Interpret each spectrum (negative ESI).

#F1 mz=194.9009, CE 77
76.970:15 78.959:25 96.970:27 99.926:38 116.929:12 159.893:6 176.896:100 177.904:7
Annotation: Likely inorganic or metal-containing ion. Confidence 0.80. The spectrum may be mixed. Eluted at 12.6 min.

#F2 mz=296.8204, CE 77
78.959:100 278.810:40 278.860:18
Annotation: Likely inorganic or metal-containing ion. Confidence 0.80. Eluted at 12.5 min.

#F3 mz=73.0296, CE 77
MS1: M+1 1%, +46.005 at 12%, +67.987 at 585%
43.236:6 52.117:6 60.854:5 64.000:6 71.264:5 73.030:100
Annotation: Composition C3H5O2-; not identified further. This scan alone may not settle the call. Eluted at 12.6 min.

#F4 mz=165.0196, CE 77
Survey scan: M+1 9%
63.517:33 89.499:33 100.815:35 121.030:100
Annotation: Mass differences fit CO2 to 121.030. Composition C8H5O4-; not identified further. This scan alone may not settle the call. Much of the strong signal is not assigned to this ion. Eluted at 12.6 min.

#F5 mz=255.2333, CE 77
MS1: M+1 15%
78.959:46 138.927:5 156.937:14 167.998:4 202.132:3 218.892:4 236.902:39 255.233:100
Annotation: Tentative composition C16H31O2-. Eluted at 12.5 min.

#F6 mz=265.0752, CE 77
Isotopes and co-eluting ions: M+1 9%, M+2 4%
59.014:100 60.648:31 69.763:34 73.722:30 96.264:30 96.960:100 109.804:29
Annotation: Tentative composition C10H17O6S-. This scan alone may not settle the call. Confidence 0.87. Eluted at 12.5 min.

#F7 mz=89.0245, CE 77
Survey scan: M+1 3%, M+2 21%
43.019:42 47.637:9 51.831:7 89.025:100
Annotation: Mass differences fit CH2O2 to 43.019. Composition C3H5O3-; not identified further. This scan alone may not settle the call. Confidence 0.98. Eluted at 12.5 min.

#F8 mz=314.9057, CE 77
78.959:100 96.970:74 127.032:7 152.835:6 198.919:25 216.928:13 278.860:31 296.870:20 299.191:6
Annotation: Likely inorganic or metal-containing ion. Confidence 0.80. Eluted at 12.5 min.

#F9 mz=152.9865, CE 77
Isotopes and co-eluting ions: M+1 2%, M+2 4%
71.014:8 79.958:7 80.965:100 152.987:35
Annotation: Main product ions: 80.965 HO3S-, 71.014 C3H3O2-. Tentatively 3-Sulfopropanoic acid, O=C(O)CCS(=O)(=O)O (C3H6O5S, [M-H]-). Confidence 0.58. Eluted at 12.6 min.
Ranked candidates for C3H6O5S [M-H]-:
  3-Sulfopropanoic acid, O=C(O)CCS(=O)(=O)O 58%
  3-hydroxy-2-oxopropane-1-sulfonic acid, O=C(CO)CS(=O)(=O)O 5%
  not listed 37%

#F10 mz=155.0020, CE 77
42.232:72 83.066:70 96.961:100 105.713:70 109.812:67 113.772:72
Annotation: Tentative composition C3H7O5S-. This scan alone may not settle the call. Much of the strong signal is not assigned to this ion. Eluted at 12.6 min.

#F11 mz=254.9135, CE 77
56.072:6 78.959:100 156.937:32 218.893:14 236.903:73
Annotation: Likely inorganic or metal-containing ion. Confidence 0.80. The spectrum may be mixed. Eluted at 12.5 min.

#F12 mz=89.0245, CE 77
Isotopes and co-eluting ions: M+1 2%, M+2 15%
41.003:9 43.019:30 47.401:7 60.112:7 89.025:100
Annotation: Mass differences fit CH2O2 to 43.019. Composition C3H5O3-; not identified further. Confidence 1.00. Eluted at 12.6 min.

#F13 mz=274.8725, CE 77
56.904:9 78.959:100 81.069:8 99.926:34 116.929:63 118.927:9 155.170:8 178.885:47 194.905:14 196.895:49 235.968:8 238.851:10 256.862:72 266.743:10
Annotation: Likely inorganic or metal-containing ion. Confidence 0.80. Eluted at 12.6 min.

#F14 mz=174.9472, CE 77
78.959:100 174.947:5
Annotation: Tentative composition CH4O6PS-. Confidence 0.50. Eluted at 12.6 min.
Ranked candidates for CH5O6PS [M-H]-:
  methoxysulfonylphosphonic acid, COS(=O)(=O)P(=O)(O)O 6%
  O=S(O)COP(=O)(O)O (in silico) 5%
  phosphono methanesulfonate, CS(=O)(=O)OP(=O)(O)O 4%
  not listed 85%

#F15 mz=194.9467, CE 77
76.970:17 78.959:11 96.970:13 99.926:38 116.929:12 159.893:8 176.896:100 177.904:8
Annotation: Likely inorganic or metal-containing ion. Confidence 0.80. The spectrum may be mixed. Eluted at 12.6 min.

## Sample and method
Species: Escherichia coli
Mass spectrometer: Thermo Orbitrap Exploris 240
Preparation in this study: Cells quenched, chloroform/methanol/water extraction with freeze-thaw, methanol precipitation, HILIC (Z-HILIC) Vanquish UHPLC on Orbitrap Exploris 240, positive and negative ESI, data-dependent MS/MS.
Sample metadata: material: bacterial cell pellet; time: 0 h; dose: 4x MIC; strain: clinical isolate
Project: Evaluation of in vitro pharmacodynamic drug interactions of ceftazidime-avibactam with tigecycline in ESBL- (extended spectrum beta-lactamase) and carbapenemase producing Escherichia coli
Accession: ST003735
